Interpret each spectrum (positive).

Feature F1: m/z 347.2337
strong (>30%): 149.070 [C8H9N2O+] 175.087 [C10H11N2O+] 218.081 [C12H12NO3+] 221.092 [C11H13N2O3+] 347.233 [C20H31N2O3+ precursor]
medium (5-30%): 158.061 [C10H8NO+] 174.054 [C10H8NO2+] 192.068 244.211 287.217
Result: Ion C20H31N2O3+, likely [M+H]+ of C20H30N2O3; structure open. Estimated probability 0.85. Observed at 4.8 min.

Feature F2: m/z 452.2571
strong (>30%): 160.076 [C10H10NO+]
medium (5-30%): 110.076 134.064 145.051 [C6H9O4+] 159.069 161.078 168.102 [C9H14NO2+] 180.105 213.163 446.154
Result: Best ion formula, uncertain: C26H34N3O4+. This scan alone may not settle the call. Estimated probability 0.79. Observed at 4.7 min.

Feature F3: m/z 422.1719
strong (>30%): 263.082 [C16H11N2O2+]
medium (5-30%): 119.088 133.101 [C10H13+] 187.146 199.144 264.081 281.096 [C21H13O+] 282.094 291.070 309.088 [C17H13N2O4+]
Result: Ion C23H24N3O5+, likely [M+H]+ of C23H23N3O5; structure open. This scan alone may not settle the call. Estimated probability 0.84. Observed at 5.0 min.
Chance of each structure for C23H23N3O5 [M+H]+: CC(C)CC(NC(=O)c1cc2c([nH]c3ccccc32)c(-c2ccc(CO)o2)n1)C(=O)O (in silico), p=0.10; CCC(C)C(NC(=O)c1cc2c([nH]c3ccccc32)c(-c2ccc(CO)o2)n1)C(=O)O (in silico), p=0.08; other, p=0.82

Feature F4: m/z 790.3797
strong (>30%): 105.070 [C8H9+] 409.162 [C31H21O+]
medium (5-30%): 120.086 121.064 129.053 147.065 [C6H11O4+] 267.127 [C17H17NO2+•] 281.096 [C21H13O+] 387.179 [C22H27O6+] 410.160 [C23H24NO6+]
Result: Best ion formula, uncertain: C44H56NO12+. Another ion of the same compound would help confirm this. Estimated probability 0.63. Observed at 4.9 min.

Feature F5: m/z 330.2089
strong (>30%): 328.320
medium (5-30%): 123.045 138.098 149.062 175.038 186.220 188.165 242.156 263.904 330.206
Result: Best ion formula, uncertain: C20H28NO3+. This scan alone may not settle the call. Much of the strong signal is not assigned to this ion. Observed at 5.1 min.

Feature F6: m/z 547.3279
strong (>30%): 255.149 [C16H19N2O+] 422.244 [C25H32N3O3+]
medium (5-30%): 256.152 423.248 547.328 [C32H43N4O4+ precursor]
weak (<5%): 257.162 271.145 362.222 424.252
Result: Ion C32H43N4O4+, likely [M+H]+ of C32H42N4O4; structure open. Estimated probability 0.80. Observed at 4.6 min.

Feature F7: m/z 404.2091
strong (>30%): 105.069 [C8H9+] 121.065 [C8H9O+]
medium (5-30%): 91.058 93.073 106.074 111.044 [C6H7O2+] 183.006 196.117 267.124 [C15H15N4O+] 401.352
Result: Ion C23H26N5O2+, likely [M+H]+ of C23H25N5O2; structure open. Estimated probability 0.78. Observed at 4.9 min.

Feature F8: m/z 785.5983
strong (>30%): 357.282 [C24H37O2+] 358.284 391.117
medium (5-30%): 161.132 [C12H17+] 237.187 [C15H25O2+] 275.198 339.266 375.289 [C24H39O3+] 415.284 [C26H39O4+] 622.028
Result: Best ion formula, uncertain: C48H81O8+. Estimated probability 0.56. Observed at 5.4 min.

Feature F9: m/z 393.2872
strong (>30%): 376.261 [C21H34N3O3+ (loss of NH3)]
medium (5-30%): 209.128 292.204 [C16H26N3O2+] 293.187 [C16H25N2O3+] 302.187 [C19H26O3+•] 377.265
weak (<5%): 218.126 275.175 303.195 378.268
Result: Tentatively CC(C)(C)C(=O)Nc1cc(NC(=O)C(C)(C)C)cc(NC(=O)C(C)(C)C)c1 or a related isomer (C21H33N3O3, [M+NH4]+). Likely class: Benzene and substituted derivatives. Estimated probability 0.52. Observed at 5.3 min.
Chance of each structure for C21H33N3O3 [M+NH4]+: CC(C)(C)C(=O)Nc1cc(NC(=O)C(C)(C)C)cc(NC(=O)C(C)(C)C)c1, p=0.39; N-[3,5-bis(2-methylbutanoylamino)phenyl]-2-methylbutanamide, CCC(C)C(=O)Nc1cc(NC(=O)C(C)CC)cc(NC(=O)C(C)CC)c1, p=0.05; other, p=0.56

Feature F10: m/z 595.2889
strong (>30%): 308.126 [C16H20O6+•] 335.258 [C21H35O3+]
medium (5-30%): 107.086 [C8H11+] 121.102 [C9H13+] 159.118 [C12H15+] 261.221 [C18H29O+] 309.131 310.137 336.261
weak (<5%): 121.082
Result: A weak lead: LPI 18:3, C27H47O12P, [M+H]+. Estimated probability 0.61. Observed at 5.3 min.

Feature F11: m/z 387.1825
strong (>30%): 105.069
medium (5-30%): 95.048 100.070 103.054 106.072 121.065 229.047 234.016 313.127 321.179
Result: Best ion formula, uncertain: C22H27O6+. Observed at 4.8 min.

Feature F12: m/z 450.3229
strong (>30%): 158.081 [C7H12NO3+] 201.164 [C15H21+] 215.178 321.256 339.267 [C24H35O+] 414.303 [C26H40NO3+ (loss of 2 H2O)]
medium (5-30%): 149.132 161.132 175.150 415.306
Result: Tentatively Glycoursodeoxycholic acid, CC(CCC(=O)NCC(=O)O)C1CCC2C3C(O)CC4CC(O)CCC4(C)C3CCC12C (C26H43NO5, [M+H]+). Estimated probability 0.68. Observed at 4.9 min.
Chance of each structure for C26H43NO5 [M+H]+: Glycoursodeoxycholic acid, CC(CCC(=O)NCC(=O)O)C1CCC2C3C(O)CC4CC(O)CCC4(C)C3CCC12C, p=0.68; glycodeoxycholic acid, CC(CCC(=O)NCC(=O)O)C1CCC2C3CCC4CC(O)CCC4(C)C3CC(O)C12C, p=0.03; other, p=0.29

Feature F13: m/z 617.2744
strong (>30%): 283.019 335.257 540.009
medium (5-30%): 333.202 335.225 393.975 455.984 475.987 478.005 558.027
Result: Composition C27H47NaO12P+; not identified further. This scan alone may not settle the call. Observed at 5.3 min.

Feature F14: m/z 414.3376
strong (>30%): 414.338 [C27H44NO2+ precursor]
medium (5-30%): 161.133 [C12H17+] 162.136 253.198 271.206 [C19H27O+] 272.210 396.327 [C27H42NO+ (loss of H2O)] 397.330
weak (<5%): 126.127 [C8H16N+] 149.132 [C11H17+]
Result: Tentatively Solasodine, CC1CCC2(NC1)OC1CC3C4CC=C5CC(O)CCC5(C)C4CCC3(C)C1C2C (C27H43NO2, [M+H]+). Likely class: Steroids and steroid derivatives. Estimated probability 0.60. Observed at 4.7 min.
Chance of each structure for C27H43NO2 [M+H]+: Solasodine, CC1CCC2(NC1)OC1CC3C4CC=C5CC(O)CCC5(C)C4CCC3(C)C1C2C, p=0.60; CC1CCC2(NC1)OC1CC3C4CCC5CCC=C(O)C5(C)C4CCC3(C)C1C2C, p=0.06; other, p=0.34

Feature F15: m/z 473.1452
strong (>30%): 473.145 [C22H27ClN2NaO6+ precursor]
medium (5-30%): 109.098 173.133 [C13H17+] 185.134 187.148 [C14H19+] 191.139 [C8H19N2O3+] 283.042 361.142 370.076 454.289
Result: [M+Na]+ of C22H27ClN2O6, probably N-acetylamlodipine, CCOC(=O)C1=C(COCCNC(C)=O)NC(C)=C(C(=O)OC)C1c1ccccc1Cl. Another ion of the same compound would help confirm this. Estimated probability 0.70. Observed at 5.0 min.

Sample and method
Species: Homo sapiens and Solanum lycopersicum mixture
MS platform: maXis
This injection: serum percent: 25; material: mixture of human serum (NIST SRM 1950), human fecal extracts and tomato seedling extract; extract: 70/30 methanol/water, SPE Oasis HLB
Data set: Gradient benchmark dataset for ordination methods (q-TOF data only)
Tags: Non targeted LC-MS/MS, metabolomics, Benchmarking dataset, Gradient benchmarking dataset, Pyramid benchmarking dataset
